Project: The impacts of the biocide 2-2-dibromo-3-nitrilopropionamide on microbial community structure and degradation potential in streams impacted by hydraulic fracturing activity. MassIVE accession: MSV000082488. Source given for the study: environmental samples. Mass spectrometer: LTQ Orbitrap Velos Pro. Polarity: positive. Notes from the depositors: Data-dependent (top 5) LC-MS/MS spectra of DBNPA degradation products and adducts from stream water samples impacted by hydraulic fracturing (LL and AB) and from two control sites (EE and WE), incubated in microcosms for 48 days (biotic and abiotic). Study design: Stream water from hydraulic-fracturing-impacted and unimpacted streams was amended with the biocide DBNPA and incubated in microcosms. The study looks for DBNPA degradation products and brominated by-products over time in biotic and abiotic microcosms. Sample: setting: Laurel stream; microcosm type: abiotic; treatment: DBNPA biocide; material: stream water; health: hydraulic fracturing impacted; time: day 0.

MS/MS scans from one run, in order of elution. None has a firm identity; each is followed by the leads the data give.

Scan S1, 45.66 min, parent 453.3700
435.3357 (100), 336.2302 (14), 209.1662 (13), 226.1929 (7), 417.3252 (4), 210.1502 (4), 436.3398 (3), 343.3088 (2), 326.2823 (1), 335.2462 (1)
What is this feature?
Candidate ion formulas, none certain: C26H49N2O4+ (score 0.57, explains 100%).

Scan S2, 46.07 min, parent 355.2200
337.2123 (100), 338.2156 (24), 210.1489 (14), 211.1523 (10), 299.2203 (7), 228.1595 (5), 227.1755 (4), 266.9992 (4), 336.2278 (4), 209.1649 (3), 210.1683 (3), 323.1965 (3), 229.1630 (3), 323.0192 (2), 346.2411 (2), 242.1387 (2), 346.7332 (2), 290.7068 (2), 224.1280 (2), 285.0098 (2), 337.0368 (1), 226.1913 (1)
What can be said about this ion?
Ion formula probably C18H31N2O5+.
Peak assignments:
  210.1489 C12H20NO2+
  227.1755 C12H23N2O2+
  228.1595 C12H22NO3+
  299.2203 C17H31O4+ (CN2O lost)
  337.2123 C18H29N2O4+ (H2O lost)

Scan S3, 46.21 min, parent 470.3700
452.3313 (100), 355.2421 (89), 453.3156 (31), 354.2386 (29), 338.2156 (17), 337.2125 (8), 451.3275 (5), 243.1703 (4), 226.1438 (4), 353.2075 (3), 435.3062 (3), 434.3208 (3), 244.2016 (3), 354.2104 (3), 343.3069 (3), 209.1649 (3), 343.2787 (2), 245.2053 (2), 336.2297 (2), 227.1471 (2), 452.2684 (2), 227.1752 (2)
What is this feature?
Ion formula probably C24H48N5O4+. The call may need more than this one scan. Much of the strong signal is not assigned to this ion.

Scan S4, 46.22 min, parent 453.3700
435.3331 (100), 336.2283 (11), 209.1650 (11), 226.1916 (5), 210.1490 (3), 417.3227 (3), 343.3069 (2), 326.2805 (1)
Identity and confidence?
Candidate ion formulas, none certain: C26H49N2O4+ (score 0.17, explains 100%).

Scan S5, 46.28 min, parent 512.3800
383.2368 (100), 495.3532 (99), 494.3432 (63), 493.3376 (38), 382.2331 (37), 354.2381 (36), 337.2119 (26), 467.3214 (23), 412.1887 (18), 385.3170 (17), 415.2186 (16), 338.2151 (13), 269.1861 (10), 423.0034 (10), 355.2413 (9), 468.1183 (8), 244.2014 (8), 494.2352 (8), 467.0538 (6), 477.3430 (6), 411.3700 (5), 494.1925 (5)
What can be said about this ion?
Ion formula probably C26H50N5O5+.
Peak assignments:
  244.2014 C12H26N3O2+
  269.1861 C14H25N2O3+
  337.2119 C18H29N2O4+
  354.2381 C18H32N3O4+
  382.2331 C19H32N3O5+
  385.3170 C20H41N4O3+
  411.3700 C23H47N4O2+
  467.3214 C24H43N4O5+ (C2H7N lost)
  477.3430 C26H45N4O4+ (H2O + NH3 lost)
  494.3432 C26H46N4O5+•
  495.3532 C26H47N4O5+ (NH3 lost)

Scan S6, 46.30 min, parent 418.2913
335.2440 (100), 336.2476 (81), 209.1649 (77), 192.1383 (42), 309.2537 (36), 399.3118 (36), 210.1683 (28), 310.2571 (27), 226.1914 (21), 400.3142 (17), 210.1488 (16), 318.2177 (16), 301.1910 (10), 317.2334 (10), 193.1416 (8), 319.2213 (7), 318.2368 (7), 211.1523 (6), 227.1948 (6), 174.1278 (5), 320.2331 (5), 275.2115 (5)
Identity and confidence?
Low-mass fragments fit 174.1278 C12H16N+. Candidate ion formulas, none certain: C20H40N3O6+ (score 0.10, explains 73%).

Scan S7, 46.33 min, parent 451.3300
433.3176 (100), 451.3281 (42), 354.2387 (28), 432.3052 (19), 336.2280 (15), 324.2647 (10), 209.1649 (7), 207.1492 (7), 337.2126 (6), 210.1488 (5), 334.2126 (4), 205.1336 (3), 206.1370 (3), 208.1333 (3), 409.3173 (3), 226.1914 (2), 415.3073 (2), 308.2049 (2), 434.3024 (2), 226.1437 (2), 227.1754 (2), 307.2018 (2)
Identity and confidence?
Ion formula probably C24H43N4O4+.
Peak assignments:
  207.1492 C12H19N2O+
  209.1649 C12H21N2O+
  210.1488 C12H20NO2+
  324.2647 C18H34N3O2+
  336.2280 C18H30N3O3+
  337.2126 C18H29N2O4+
  354.2387 C18H32N3O4+ (C6H11N lost)
  433.3176 C24H41N4O3+ (H2O lost)
  451.3281 C24H43N4O4+ (precursor)
Ranked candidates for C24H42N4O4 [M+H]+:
  O=C1CCCCC(=O)NCCCCCCNC(=O)CCCCC(=O)NCCCCC=CN1 (in silico), p=0.12
  none of these, p=0.88

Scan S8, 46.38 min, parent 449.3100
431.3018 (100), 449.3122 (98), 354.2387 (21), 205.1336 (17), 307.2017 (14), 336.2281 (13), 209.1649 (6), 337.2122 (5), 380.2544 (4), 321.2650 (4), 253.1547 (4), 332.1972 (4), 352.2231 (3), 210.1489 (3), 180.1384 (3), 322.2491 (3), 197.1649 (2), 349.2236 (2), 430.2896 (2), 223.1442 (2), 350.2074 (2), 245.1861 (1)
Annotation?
Ion formula probably C24H41N4O4+.
Peak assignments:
  205.1336 C12H17N2O+
  209.1649 C12H21N2O+
  307.2017 C17H27N2O3+
  336.2281 C18H30N3O3+
  337.2122 C18H29N2O4+
  354.2387 C18H32N3O4+ (C6H9N lost)
  431.3018 C24H39N4O3+ (H2O lost)
  449.3122 C24H41N4O4+ (precursor)

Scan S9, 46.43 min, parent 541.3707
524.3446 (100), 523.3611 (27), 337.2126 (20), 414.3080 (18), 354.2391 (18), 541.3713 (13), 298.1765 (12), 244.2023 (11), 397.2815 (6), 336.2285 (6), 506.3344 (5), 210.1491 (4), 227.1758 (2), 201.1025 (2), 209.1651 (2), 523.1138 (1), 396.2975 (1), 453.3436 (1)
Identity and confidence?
Neutral losses: NH3 to 524.3446, H2O to 523.3611.

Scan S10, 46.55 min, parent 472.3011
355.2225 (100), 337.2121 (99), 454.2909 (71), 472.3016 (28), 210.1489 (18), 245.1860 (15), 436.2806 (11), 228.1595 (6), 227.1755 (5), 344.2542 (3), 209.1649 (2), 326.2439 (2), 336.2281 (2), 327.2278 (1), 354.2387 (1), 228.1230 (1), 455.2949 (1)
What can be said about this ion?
Neutral losses: H2O to 454.2909, 2 H2O to 436.2806. Candidate ion formulas, none certain: C23H42N3O7+ (score 0.63, explains 98%). Top candidate: [M+H]+ of C23H41N3O7. Assuming C23H42N3O7+: fragment formulas: 454.2909 C23H40N3O6+, 436.2806 C23H38N3O5+, 355.2225 C18H31N2O5+, 337.2121 C18H29N2O4+, 245.1860 C12H25N2O3+, 228.1595 C12H22NO3+, 227.1755 C12H23N2O2+, 210.1489 C12H20NO2+.

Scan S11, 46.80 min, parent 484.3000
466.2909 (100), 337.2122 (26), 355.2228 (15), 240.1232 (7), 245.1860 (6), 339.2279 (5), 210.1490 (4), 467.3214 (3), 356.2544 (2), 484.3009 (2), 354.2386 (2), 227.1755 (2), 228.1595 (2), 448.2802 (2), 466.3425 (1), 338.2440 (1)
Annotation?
Ion formula probably C24H42N3O7+.
Peak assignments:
  240.1232 C12H18NO4+
  245.1860 C12H25N2O3+
  337.2122 C18H29N2O4+
  339.2279 C18H31N2O4+
  355.2228 C18H31N2O5+
  466.2909 C24H40N3O6+ (H2O lost)
  484.3009 C24H42N3O7+ (precursor)

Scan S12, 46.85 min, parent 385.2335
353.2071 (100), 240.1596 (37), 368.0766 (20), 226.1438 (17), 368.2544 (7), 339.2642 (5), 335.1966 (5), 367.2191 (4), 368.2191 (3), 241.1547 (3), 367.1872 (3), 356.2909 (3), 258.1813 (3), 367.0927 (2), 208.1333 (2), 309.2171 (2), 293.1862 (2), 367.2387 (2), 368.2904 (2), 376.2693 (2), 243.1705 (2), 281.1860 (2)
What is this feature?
Ion C19H33N2O6+, likely [M+H]+ of C19H32N2O6; structure open.
Peak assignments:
  226.1438 C12H20NO3+
  240.1596 C13H22NO3+
  335.1966 C18H27N2O4+ (CH6O2 lost)
  353.2071 C18H29N2O5+ (CH4O lost)

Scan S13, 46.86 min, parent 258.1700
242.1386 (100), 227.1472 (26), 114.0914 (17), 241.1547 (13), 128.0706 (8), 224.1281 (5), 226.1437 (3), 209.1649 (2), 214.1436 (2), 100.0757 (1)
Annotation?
Ion formula probably C13H24NO4+. The call may need more than this one scan.
Peak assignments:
  114.0914 C6H12NO+
  128.0706 C6H10NO2+
  224.1281 C12H18NO3+ (CH6O lost)
  242.1386 C12H20NO4+ (CH4 lost)

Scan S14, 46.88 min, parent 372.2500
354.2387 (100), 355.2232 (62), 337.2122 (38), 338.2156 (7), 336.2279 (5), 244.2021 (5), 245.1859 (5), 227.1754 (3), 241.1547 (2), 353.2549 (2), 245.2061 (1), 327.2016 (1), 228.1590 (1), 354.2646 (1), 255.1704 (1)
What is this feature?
Ion C18H34N3O5+, likely [M+H]+ of C18H33N3O5; structure open.
Peak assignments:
  244.2021 C12H26N3O2+
  245.1859 C12H25N2O3+
  336.2279 C18H30N3O3+ (2 H2O lost)
  337.2122 C18H29N2O4+ (H2O + NH3 lost)
  354.2387 C18H32N3O4+ (H2O lost)
  355.2232 C18H31N2O5+ (NH3 lost)

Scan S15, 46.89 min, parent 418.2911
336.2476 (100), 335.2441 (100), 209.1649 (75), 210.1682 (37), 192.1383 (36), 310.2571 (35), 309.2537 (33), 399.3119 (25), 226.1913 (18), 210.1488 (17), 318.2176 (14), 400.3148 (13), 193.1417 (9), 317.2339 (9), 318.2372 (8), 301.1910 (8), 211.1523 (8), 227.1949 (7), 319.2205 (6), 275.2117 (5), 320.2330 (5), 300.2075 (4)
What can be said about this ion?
Candidate ion formulas, none certain: C20H40N3O6+ (score 0.09, explains 70%).

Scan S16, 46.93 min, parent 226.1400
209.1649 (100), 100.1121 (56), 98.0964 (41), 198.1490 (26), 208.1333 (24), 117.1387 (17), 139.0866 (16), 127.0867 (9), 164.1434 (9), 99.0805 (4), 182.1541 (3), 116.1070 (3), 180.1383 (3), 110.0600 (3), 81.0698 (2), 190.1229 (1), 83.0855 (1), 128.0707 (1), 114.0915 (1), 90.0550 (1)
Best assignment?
Low-mass fragments fit 100.1121 C6H14N+, 98.0964 C6H12N+.

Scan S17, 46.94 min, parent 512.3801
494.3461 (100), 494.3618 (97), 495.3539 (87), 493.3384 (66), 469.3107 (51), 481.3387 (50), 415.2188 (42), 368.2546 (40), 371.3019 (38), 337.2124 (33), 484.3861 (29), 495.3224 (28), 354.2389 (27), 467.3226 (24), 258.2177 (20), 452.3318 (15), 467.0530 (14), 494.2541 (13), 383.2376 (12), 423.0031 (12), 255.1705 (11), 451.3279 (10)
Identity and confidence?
Ion formula probably C26H50N5O5+.
Peak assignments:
  255.1705 C13H23N2O3+
  258.2177 C13H28N3O2+
  337.2124 C18H29N2O4+
  354.2389 C18H32N3O4+
  368.2546 C19H34N3O4+
  371.3019 C19H39N4O3+
  451.3279 C24H43N4O4+ (C2H7NO lost)
  467.3226 C24H43N4O5+ (C2H7N lost)
  481.3387 C25H45N4O5+ (CH5N lost)
  484.3861 C25H50N5O4+ (CO lost)
  494.3461 C26H46N4O5+•
  495.3539 C26H47N4O5+ (NH3 lost)

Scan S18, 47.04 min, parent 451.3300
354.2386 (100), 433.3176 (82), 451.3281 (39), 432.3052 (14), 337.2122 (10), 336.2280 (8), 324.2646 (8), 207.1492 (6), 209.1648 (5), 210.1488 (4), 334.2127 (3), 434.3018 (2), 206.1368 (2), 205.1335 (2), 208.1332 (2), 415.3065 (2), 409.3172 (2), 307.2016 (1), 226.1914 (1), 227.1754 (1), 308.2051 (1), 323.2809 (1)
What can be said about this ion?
Ion formula probably C24H43N4O4+.
Peak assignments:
  207.1492 C12H19N2O+
  209.1648 C12H21N2O+
  210.1488 C12H20NO2+
  324.2646 C18H34N3O2+
  336.2280 C18H30N3O3+
  337.2122 C18H29N2O4+
  354.2386 C18H32N3O4+ (C6H11N lost)
  433.3176 C24H41N4O3+ (H2O lost)
  451.3281 C24H43N4O4+ (precursor)
Ranked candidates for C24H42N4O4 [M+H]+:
  O=C1CCCCC(=O)NCCCCCCNC(=O)CCCCC(=O)NCCCCC=CN1 (in silico), p=0.12
  none of these, p=0.88

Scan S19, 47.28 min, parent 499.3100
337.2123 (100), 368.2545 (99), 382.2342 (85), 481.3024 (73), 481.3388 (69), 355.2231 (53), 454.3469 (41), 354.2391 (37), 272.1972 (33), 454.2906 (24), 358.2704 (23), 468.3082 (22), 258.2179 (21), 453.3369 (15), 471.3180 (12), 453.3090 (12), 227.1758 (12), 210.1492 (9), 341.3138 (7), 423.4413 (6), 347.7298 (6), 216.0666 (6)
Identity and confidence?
Neutral losses: H2O to 481.3024, CO to 471.3180, CH3NO to 454.2906. Candidate ion formulas, none certain: C24H43N4O7+ (score 0.14, explains 79%).

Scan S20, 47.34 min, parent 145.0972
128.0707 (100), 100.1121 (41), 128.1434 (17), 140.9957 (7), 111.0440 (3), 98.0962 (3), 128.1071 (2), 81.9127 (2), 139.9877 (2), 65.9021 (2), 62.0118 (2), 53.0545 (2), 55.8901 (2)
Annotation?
Tentatively Adipamide, NC(=O)CCCCC(N)=O (C6H12N2O2, [M+H]+).
Peak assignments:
  128.0707 C6H10NO2+ (NH3 lost)
Ranked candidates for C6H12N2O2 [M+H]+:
  Adipamide, NC(=O)CCCCC(N)=O, p=0.65
  none of these, p=0.35

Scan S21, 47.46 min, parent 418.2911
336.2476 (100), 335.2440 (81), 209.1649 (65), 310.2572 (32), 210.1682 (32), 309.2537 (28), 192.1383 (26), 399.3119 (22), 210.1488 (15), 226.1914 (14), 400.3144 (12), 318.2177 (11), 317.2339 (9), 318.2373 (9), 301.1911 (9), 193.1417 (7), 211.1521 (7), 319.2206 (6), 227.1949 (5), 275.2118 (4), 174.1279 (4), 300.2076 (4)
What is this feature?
Candidate ion formulas, none certain: C20H40N3O6+ (score 0.11, explains 73%).

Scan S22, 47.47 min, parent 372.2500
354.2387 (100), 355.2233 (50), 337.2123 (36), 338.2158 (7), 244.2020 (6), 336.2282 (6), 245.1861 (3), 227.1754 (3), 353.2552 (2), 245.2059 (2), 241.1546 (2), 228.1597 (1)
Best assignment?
Ion C18H34N3O5+, likely [M+H]+ of C18H33N3O5; structure open.
Peak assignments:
  244.2020 C12H26N3O2+
  336.2282 C18H30N3O3+ (2 H2O lost)
  337.2123 C18H29N2O4+ (H2O + NH3 lost)
  354.2387 C18H32N3O4+ (H2O lost)
  355.2233 C18H31N2O5+ (NH3 lost)
